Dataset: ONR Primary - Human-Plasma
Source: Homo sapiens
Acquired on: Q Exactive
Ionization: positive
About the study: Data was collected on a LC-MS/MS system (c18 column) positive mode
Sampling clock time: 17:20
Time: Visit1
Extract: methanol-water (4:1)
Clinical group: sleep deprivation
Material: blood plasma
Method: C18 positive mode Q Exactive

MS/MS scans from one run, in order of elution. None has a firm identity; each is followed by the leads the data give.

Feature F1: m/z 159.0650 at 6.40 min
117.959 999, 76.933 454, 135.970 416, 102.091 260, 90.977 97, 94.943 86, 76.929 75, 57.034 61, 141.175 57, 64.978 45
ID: Likely inorganic or metal-containing ion. Estimated probability 0.80.

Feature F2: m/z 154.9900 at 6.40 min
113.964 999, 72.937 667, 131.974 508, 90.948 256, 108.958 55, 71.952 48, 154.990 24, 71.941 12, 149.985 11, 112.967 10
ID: Likely inorganic or metal-containing ion. Estimated probability 0.80.

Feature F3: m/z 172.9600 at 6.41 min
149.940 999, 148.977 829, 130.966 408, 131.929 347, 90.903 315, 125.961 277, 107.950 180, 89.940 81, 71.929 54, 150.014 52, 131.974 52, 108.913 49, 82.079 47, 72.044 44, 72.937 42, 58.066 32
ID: Likely inorganic or metal-containing ion. Estimated probability 0.80.

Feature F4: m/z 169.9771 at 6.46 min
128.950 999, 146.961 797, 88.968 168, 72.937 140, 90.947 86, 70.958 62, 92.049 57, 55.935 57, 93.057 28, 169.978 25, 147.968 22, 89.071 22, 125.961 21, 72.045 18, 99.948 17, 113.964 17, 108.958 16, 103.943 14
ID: Likely inorganic or metal-containing ion. Estimated probability 0.80.

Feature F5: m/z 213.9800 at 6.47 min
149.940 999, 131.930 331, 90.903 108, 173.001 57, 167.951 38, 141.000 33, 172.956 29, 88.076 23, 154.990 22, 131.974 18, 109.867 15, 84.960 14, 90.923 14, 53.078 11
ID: Likely inorganic or metal-containing ion. Estimated probability 0.80.

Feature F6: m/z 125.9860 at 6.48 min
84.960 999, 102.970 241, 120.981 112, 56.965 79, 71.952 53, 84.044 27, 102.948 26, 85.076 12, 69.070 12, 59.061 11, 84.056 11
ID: Likely calcium adduct ion: CaC3H4NO2+. Estimated probability 0.65.

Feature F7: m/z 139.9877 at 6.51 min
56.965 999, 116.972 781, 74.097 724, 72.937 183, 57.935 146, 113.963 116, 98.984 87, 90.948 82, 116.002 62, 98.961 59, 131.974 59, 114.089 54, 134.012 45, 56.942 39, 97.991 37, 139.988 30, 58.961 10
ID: Likely inorganic or metal-containing ion. Estimated probability 0.80.

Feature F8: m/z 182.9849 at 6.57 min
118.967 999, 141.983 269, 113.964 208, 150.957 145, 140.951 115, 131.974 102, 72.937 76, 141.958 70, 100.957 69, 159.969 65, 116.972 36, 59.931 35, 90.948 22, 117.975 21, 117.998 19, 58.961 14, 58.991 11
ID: Likely inorganic or metal-containing ion. Estimated probability 0.80.

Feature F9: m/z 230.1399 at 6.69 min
230.140 999 [C12H16N5+ precursor], 148.087 167 [C8H10N3+ loss of C4H6N2], 124.087 47 [C6H10N3+ loss of C6H6N2], 82.065 29 [C5H8N+ loss of C7H8N4], 116.155 23, 100.055 23, 51.002 20
ID: Tentatively Cc1cc(C)nc(Nc2nc(C)cc(C)n2)n1 (C12H15N5, [M+H]+). Estimated probability 0.59.
Structure candidates for C12H15N5 [M+H]+, most likely first: 59% Cc1cc(C)nc(Nc2nc(C)cc(C)n2)n1; 41% other

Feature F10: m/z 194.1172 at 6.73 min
194.117 999 [C11H16NO2+ precursor], 135.044 669 [C8H7O2+ loss of C3H9N], 71.952 252, 58.066 227 [C3H8N+ loss of C8H8O2], 111.968 180, 129.979 106, 130.989 106, 148.977 68, 112.978 56, 112.966 54, 70.942 44, 107.049 35 [C7H7O+ loss of C4H9NO], 130.966 31, 130.977 28, 111.984 26, 136.047 25, 88.952 24, 59.073 9, 70.958 9, 152.995 8, 113.963 8, 89.950 8, 107.085 7
ID: C11H16NO2+; most likely C11H16NO2 as [M]+. No structure assigned. Estimated probability 0.81.
Structure candidates for C11H16NO2 [M]+, most likely first: 48% (4-carboxyphenyl)methyl-trimethylazanium, C[N+](C)(C)Cc1ccc(C(=O)O)cc1; 3% (3-carboxyphenyl)methyl-trimethylazanium, C[N+](C)(C)Cc1cccc(C(=O)O)c1; 49% other

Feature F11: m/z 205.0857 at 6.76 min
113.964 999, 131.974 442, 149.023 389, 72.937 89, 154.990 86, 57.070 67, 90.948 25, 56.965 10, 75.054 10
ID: The ion is C12H13O3+. This scan alone may not settle the call. Some main peaks are unassigned, so the spectrum may be mixed.

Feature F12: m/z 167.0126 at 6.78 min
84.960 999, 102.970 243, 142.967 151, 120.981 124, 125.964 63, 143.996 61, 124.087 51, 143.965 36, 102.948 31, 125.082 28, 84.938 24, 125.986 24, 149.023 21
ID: Likely inorganic or metal-containing ion. Estimated probability 0.80.

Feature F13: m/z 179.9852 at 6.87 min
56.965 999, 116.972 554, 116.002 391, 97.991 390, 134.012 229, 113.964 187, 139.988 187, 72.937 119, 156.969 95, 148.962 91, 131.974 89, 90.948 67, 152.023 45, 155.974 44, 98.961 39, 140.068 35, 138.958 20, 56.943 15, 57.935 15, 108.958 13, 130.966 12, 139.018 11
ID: Likely inorganic or metal-containing ion. Estimated probability 0.80.

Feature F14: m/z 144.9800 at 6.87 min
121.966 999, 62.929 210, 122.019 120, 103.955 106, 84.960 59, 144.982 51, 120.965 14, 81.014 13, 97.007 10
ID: Likely inorganic or metal-containing ion. Estimated probability 0.80.

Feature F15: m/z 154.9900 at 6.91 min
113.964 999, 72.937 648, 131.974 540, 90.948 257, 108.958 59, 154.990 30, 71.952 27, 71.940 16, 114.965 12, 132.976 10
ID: Likely inorganic or metal-containing ion. Estimated probability 0.80.

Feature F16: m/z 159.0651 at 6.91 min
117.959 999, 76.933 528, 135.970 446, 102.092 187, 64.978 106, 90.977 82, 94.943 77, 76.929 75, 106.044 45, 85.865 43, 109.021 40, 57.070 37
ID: Likely inorganic or metal-containing ion. Estimated probability 0.80.

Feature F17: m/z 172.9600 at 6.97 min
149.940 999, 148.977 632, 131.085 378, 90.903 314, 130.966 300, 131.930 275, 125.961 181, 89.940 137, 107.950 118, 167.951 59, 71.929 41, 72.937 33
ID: Likely inorganic or metal-containing ion. Estimated probability 0.80.

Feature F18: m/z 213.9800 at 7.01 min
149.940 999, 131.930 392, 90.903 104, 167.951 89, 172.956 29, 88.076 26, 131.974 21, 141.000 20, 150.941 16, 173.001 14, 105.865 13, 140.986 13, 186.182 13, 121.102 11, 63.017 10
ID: Likely inorganic or metal-containing ion. Estimated probability 0.80.

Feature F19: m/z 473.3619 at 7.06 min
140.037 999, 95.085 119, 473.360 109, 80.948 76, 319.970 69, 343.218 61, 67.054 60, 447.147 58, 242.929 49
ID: The ion is C30H49O4+. This scan alone may not settle the call. Some main peaks are unassigned, so the spectrum may be mixed.
